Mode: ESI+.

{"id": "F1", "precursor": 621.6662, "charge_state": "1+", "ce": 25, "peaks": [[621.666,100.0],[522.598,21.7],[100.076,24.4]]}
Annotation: Tentative composition C41H85N2O+. Confidence 0.80. Retention time: 11.6 min.
Assigned peaks: 621.666 = C41H85N2O+ (precursor); 100.076 = C5H10NO+
Candidates for C41H84N2O [M+H]+, with the chance of each: 18% N-[3-(dioctadecylamino)propyl]acetamide, CCCCCCCCCCCCCCCCCCN(CCCCCCCCCCCCCCCCCC)CCCNC(C)=O; 7% CCCCCCCCCCCCCCCCCCN(CCCCCCCCCCCCCCCCCC)CCNC(=O)CC (in silico); 75% something else

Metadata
Organism: Homo sapiens
MS platform: Thermo Q Exactive Orbitrap
This injection: blank or medium control
Material: renal cancer cells
Strain: RCC4
Genotype: control shRNA (shNC)
Medium: DMEM with 10% fetal bovine serum
Method: positive ion mode
Extract: methanol-chloroform lipid extraction
Dataset: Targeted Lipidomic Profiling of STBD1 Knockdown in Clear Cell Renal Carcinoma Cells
